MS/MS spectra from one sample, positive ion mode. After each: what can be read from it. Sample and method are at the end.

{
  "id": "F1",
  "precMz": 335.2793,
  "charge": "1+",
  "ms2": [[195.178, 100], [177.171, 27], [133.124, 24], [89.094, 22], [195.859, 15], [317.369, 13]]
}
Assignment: Composition C18H39O5+; not identified further. This scan alone may not settle the call. Some main peaks are unassigned, so the spectrum may be mixed. Retention time: 15.3 min.

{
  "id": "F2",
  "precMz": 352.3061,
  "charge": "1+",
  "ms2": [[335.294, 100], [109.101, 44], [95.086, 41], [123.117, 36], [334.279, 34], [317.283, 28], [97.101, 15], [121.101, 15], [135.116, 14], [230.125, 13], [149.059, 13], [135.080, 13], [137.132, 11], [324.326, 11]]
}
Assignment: Ion formula probably C18H42NO5+. Another ion of the same compound would help confirm this. Retention time: 15.3 min.

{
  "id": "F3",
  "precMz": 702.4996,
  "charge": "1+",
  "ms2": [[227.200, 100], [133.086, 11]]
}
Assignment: Likely CCCCCCCCCCCC(=O)OCCOCCOCCOCCOCCOCCOCCOCCOCCOCCOCCO or a close isomer (C34H68O13, [M+NH4]+). Class: Fatty Acyls. (p = 0.74). Retention time: 15.3 min.
Annotated peaks: 133.086 C6H13O3+; 227.200 C14H27O2+
Possible structures for C34H68O13 [M+NH4]+ (probability): CCCCCCCCCCCC(=O)OCCOCCOCCOCCOCCOCCOCCOCCOCCOCCOCCO, p=0.74; something else, p=0.26

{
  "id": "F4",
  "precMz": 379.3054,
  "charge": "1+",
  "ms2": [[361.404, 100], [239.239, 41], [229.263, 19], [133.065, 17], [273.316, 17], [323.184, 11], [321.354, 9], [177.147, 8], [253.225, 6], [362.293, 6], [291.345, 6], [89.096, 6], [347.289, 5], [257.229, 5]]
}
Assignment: Composition C20H43O6+; not identified further. This scan alone may not settle the call. Some main peaks are unassigned, so the spectrum may be mixed. Retention time: 15.4 min.

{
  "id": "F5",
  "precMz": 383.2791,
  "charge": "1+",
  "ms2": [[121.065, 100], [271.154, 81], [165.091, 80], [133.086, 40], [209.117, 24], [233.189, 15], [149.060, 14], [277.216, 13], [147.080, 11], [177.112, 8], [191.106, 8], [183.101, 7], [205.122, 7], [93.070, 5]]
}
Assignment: [M+H]+ of C22H38O5, probably Triton X-45(n=4), CC(C)(C)CC(C)(C)c1ccc(OCCOCCOCCOCCO)cc1. Class: Benzene and substituted derivatives. (p = 0.75). Retention time: 15.4 min.
Annotated peaks: 93.070 C7H9+; 121.065 C8H9O+; 147.080 C10H11O+; 149.060 C9H9O2+; 165.091 C10H13O2+; 183.101 C10H15O3+; 191.106 C12H15O2+; 205.122 C13H17O2+; 209.117 C12H17O3+; 233.189 C16H25O+ (*CCOc1ccc(C(C)(C)CC(C)(C)C)cc1); 271.154 C14H23O5+ (*c1ccc(OCCOCCOCCOCCO)cc1); 277.216 C18H29O2+ (*CCOCCOc1ccc(C(C)(C)CC(C)(C)C)cc1)
Possible structures for C22H38O5 [M+H]+ (probability): Triton X-45(n=4), CC(C)(C)CC(C)(C)c1ccc(OCCOCCOCCOCCO)cc1, p=0.75; something else, p=0.25

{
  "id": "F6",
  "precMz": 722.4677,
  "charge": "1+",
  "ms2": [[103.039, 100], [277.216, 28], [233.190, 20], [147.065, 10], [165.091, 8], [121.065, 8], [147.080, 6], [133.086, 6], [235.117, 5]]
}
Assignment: [M+NH4]+ of C36H64O13; best candidate, uncertain: CC(C)(C)CC(C)(C)c1ccc(OCCOCCOCCOCCOCCOCCOCCOCCOCCOCCOCC(=O)O)cc1. (p = 0.54). Retention time: 15.4 min.
Annotated peaks: 103.039 C4H7O3+; 121.065 C8H9O+; 133.086 C6H13O3+; 147.065 C6H11O4+; 147.080 C10H11O+; 165.091 C10H13O2+; 233.190 C16H25O+; 235.117 C10H19O6+; 277.216 C18H29O2+
Possible structures for C36H64O13 [M+NH4]+ (probability): CC(C)(C)CC(C)(C)c1ccc(OCCOCCOCCOCCOCCOCCOCCOCCOCCOCCOCC(=O)O)cc1, p=0.54; CCCCCCCCc1ccc(OCCOCCOCCOCCOCCOCCOCCOCCOCCOCCOCC(=O)O)cc1, p=0.14; something else, p=0.32

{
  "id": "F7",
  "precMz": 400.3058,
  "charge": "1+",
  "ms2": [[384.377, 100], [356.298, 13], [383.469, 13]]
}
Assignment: Composition C22H42NO5+; not identified further. This scan alone may not settle the call. Some main peaks are unassigned, so the spectrum may be mixed. Retention time: 15.4 min.

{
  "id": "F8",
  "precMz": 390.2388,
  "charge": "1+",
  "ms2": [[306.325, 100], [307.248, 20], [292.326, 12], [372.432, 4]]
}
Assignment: Composition C21H32N3O4+; not identified further. This scan alone may not settle the call. Some main peaks are unassigned, so the spectrum may be mixed. Retention time: 15.4 min.

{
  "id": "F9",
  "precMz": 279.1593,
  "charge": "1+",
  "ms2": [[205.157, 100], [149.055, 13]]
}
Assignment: Composition C16H23O4+; not identified further. This scan alone may not settle the call. Retention time: 15.5 min.

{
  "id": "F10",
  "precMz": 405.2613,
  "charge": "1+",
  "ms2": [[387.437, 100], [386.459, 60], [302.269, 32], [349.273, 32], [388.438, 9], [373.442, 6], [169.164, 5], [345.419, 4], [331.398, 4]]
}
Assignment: Composition C22H38NaO5+; not identified further. Another ion of the same compound would help confirm this. Retention time: 15.5 min.

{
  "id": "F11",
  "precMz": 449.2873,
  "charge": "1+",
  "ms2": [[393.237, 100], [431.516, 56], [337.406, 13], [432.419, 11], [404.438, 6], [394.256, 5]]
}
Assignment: Ion formula probably C24H42NaO6+. Another ion of the same compound would help confirm this. Retention time: 15.5 min.

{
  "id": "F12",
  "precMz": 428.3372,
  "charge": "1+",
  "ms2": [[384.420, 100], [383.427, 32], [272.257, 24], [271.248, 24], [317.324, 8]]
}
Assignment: Composition C24H46NO5+; not identified further. This scan alone may not settle the call. Some main peaks are unassigned, so the spectrum may be mixed. Retention time: 15.5 min.

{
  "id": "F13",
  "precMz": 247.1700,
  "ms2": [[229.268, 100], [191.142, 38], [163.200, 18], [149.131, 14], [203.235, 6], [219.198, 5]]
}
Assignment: Composition C16H23O2+; not identified further. This scan alone may not settle the call. Some main peaks are unassigned, so the spectrum may be mixed. Retention time: 15.5 min.

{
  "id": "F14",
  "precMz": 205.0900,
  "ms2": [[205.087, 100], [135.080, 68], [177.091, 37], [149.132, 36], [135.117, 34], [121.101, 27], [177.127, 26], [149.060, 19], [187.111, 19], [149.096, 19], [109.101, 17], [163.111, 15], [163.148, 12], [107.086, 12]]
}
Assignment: Fragments with one fitting formula: 109.101 C8H13+. No formula scored well. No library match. Retention time: 15.6 min.

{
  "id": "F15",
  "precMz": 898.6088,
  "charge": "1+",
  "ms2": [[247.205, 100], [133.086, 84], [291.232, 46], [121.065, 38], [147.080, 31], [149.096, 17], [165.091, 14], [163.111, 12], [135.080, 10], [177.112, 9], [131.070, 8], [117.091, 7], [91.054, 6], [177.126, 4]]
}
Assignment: [M+NH4]+ of C45H84O16; a weak lead is CCCCCCCCCc1ccc(OCCOCCOCCOCCOCCOCCOCCOCCOCCOCCOCCOCCOCCOCCOCCO)cc1 or something close to it. (p = 0.51). Retention time: 15.6 min.
Annotated peaks: 91.054 C7H7+; 117.091 C6H13O2+; 121.065 C8H9O+; 131.070 C6H11O3+; 133.086 C6H13O3+; 135.080 C9H11O+; 147.080 C10H11O+; 149.096 C10H13O+; 163.111 C11H15O+; 165.091 C10H13O2+; 177.112 C8H17O4+; 247.205 C17H27O+; 291.232 C19H31O2+
Possible structures for C45H84O16 [M+NH4]+ (probability): CCCCCCCCCc1ccc(OCCOCCOCCOCCOCCOCCOCCOCCOCCOCCOCCOCCOCCOCCOCCO)cc1, p=0.25; CCCCCC(C)(CC)c1ccc(OCCOCCOCCOCCOCCOCCOCCOCCOCCOCCOCCOCCOCCOCCOCCO)cc1, p=0.04; something else, p=0.71

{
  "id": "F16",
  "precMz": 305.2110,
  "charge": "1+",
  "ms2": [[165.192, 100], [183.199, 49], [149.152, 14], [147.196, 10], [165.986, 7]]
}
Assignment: Composition C19H29O3+; not identified further. This scan alone may not settle the call. Some main peaks are unassigned, so the spectrum may be mixed. Retention time: 15.6 min.

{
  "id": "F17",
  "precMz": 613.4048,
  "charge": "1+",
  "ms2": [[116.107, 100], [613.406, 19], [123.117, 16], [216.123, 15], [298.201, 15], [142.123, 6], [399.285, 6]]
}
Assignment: Ion C32H57N2O9+, likely [M+H]+ of C32H56N2O9; structure open. (p = 0.77). Retention time: 15.6 min.
Annotated peaks: 116.107 C6H14NO+; 123.117 C9H15+; 142.123 C8H16NO+; 216.123 C10H18NO4+; 298.201 C16H28NO4+; 399.285 C21H39N2O5+; 613.406 C32H57N2O9+ precursor

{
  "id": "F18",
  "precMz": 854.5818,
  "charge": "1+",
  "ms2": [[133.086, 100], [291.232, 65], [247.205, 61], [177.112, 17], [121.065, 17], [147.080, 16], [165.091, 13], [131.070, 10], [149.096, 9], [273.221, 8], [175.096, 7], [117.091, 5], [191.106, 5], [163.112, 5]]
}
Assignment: [M+NH4]+ of C43H80O15; a weak lead is CCCCCCCCCc1ccc(OCCOCCOCCOCCOCCOCCOCCOCCOCCOCCOCCOCCOCCOCCO)cc1 or something close to it. Class: Phenol ethers. (p = 0.52). Retention time: 15.7 min.
Annotated peaks: 117.091 C6H13O2+; 121.065 C8H9O+; 131.070 C6H11O3+; 133.086 C6H13O3+; 147.080 C10H11O+; 149.096 C10H13O+; 163.112 C11H15O+; 165.091 C10H13O2+; 175.096 C8H15O4+; 177.112 C8H17O4+; 191.106 C12H15O2+; 247.205 C17H27O+; 273.221 C19H29O+; 291.232 C19H31O2+
Possible structures for C43H80O15 [M+NH4]+ (probability): CCCCCCCCCc1ccc(OCCOCCOCCOCCOCCOCCOCCOCCOCCOCCOCCOCCOCCOCCO)cc1, p=0.23; CCC(C)CCC(CC)c1ccc(OCCOCCOCCOCCOCCOCCOCCOCCOCCOCCOCCOCCOCCOCCO)cc1, p=0.04; CCCCCCC(C)(C)c1ccc(OCCOCCOCCOCCOCCOCCOCCOCCOCCOCCOCCOCCOCCOCCO)cc1, p=0.03; something else, p=0.70

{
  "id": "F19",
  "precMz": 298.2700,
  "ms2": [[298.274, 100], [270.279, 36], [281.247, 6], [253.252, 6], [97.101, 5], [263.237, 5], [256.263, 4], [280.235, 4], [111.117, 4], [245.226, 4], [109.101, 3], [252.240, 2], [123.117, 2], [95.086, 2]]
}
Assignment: Ion formula probably C18H36NO2+. (p = 0.79). Retention time: 15.7 min.
Annotated peaks: 95.086 C7H11+; 97.101 C7H13+; 109.101 C8H13+; 111.117 C8H15+; 123.117 C9H15+; 245.226 C18H29+ loss of 2 H2O + NH3; 253.252 C17H33O+ loss of CH3NO; 256.263 C16H34NO+ loss of C2H2O; 263.237 C18H31O+ loss of H2O + NH3; 270.279 C17H36NO+ loss of CO; 281.247 C18H33O2+ loss of NH3; 298.274 C18H36NO2+ precursor

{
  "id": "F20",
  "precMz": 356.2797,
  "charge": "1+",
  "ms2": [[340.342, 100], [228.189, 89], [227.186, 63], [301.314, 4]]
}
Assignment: Composition C20H38NO4+; not identified further. This scan alone may not settle the call. (p = 0.97). Retention time: 15.8 min.

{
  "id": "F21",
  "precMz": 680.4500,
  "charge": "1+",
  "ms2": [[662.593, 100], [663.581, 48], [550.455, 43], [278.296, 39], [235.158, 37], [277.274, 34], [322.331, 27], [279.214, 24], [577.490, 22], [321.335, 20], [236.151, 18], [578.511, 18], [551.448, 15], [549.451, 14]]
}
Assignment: Ion formula probably C34H64NO12+. The selected precursor is its M+2 isotope peak. Retention time: 15.8 min.

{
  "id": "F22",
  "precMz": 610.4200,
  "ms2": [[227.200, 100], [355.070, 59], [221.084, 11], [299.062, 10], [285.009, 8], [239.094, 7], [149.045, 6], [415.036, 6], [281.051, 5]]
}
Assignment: Likely siloxane background ion. (p = 0.95). Retention time: 15.8 min.

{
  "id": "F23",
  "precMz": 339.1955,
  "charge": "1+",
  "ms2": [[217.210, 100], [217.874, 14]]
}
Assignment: Composition C22H27O3+; not identified further. This scan alone may not settle the call. Some main peaks are unassigned, so the spectrum may be mixed. Retention time: 15.9 min.

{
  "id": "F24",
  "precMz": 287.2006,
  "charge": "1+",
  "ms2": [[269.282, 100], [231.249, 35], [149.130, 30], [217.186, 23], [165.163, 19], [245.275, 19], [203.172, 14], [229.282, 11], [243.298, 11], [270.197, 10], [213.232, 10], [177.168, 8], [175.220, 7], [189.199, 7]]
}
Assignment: Ion formula probably C19H27O2+. This scan alone may not settle the call. Some main peaks are unassigned, so the spectrum may be mixed. Retention time: 15.9 min.

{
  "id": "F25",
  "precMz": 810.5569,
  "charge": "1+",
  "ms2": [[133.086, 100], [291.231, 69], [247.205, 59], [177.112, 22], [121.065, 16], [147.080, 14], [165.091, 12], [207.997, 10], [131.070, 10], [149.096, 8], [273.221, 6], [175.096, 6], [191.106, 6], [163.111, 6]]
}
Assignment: [M+NH4]+ of C41H76O14; a weak lead is CCCCCCCCCc1ccc(OCCOCCOCCOCCOCCOCCOCCOCCOCCOCCOCCOCCOCCO)cc1 or something close to it. Class: Phenol ethers. (p = 0.53). Retention time: 15.9 min.
Annotated peaks: 121.065 C8H9O+; 131.070 C6H11O3+; 133.086 C6H13O3+; 147.080 C10H11O+; 149.096 C10H13O+; 163.111 C11H15O+; 165.091 C10H13O2+; 175.096 C8H15O4+; 177.112 C8H17O4+; 191.106 C12H15O2+; 247.205 C17H27O+; 273.221 C19H29O+; 291.231 C19H31O2+
Possible structures for C41H76O14 [M+NH4]+ (probability): CCCCCCCCCc1ccc(OCCOCCOCCOCCOCCOCCOCCOCCOCCOCCOCCOCCOCCO)cc1, p=0.38; CCC(C)CCC(CC)c1ccc(OCCOCCOCCOCCOCCOCCOCCOCCOCCOCCOCCOCCOCCO)cc1, p=0.06; CCCCCCC(C)(C)c1ccc(OCCOCCOCCOCCOCCOCCOCCOCCOCCOCCOCCOCCOCCO)cc1, p=0.05; CCCCCC(C)(CC)c1ccc(OCCOCCOCCOCCOCCOCCOCCOCCOCCOCCOCCOCCOCCO)cc1, p=0.04; something else, p=0.47

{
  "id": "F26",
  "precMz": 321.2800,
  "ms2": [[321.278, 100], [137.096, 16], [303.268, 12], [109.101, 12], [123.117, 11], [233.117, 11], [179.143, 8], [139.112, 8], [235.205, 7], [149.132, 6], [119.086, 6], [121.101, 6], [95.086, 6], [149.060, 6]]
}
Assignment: Ion C21H37O2+, likely [M+H]+ of C21H36O2; structure open. (p = 0.76). Retention time: 16.0 min.
Annotated peaks: 95.086 C7H11+; 109.101 C8H13+; 119.086 C9H11+; 121.101 C9H13+; 123.117 C9H15+; 137.096 C9H13O+; 139.112 C9H15O+; 149.132 C11H17+; 179.143 C12H19O+; 235.205 C16H27O+ loss of C5H10O; 303.268 C21H35O+ loss of H2O; 321.278 C21H37O2+ precursor

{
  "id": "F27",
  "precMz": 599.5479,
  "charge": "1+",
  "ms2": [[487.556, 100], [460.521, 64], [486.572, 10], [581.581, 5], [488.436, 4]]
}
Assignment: Composition C35H67N8+; not identified further. This scan alone may not settle the call. Retention time: 16.0 min.

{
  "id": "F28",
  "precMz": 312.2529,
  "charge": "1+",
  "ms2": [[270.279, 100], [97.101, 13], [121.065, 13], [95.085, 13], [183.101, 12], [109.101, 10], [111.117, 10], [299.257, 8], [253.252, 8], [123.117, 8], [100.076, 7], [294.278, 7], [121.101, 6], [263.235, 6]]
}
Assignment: Fragments with one fitting formula: 123.117 C9H15+, 121.101 C9H13+, 111.117 C8H15+, 109.101 C8H13+, 97.101 C7H13+, 95.085 C7H11+. No formula scored well. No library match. Retention time: 16.0 min.

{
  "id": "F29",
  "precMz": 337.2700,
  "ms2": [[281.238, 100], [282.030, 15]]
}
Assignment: Composition C21H37O3+; not identified further. This scan alone may not settle the call. Some main peaks are unassigned, so the spectrum may be mixed. Retention time: 16.0 min.

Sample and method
Organism or sample type: Homo sapiens
Instrument: LTQ Orbitrap Velos
Study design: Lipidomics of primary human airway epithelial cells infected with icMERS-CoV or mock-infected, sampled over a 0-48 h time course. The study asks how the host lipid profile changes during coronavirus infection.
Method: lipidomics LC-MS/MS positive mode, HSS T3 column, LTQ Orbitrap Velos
Material: primary human airway epithelial cells
Treatment: mock infection
Time: 36 h
Dataset: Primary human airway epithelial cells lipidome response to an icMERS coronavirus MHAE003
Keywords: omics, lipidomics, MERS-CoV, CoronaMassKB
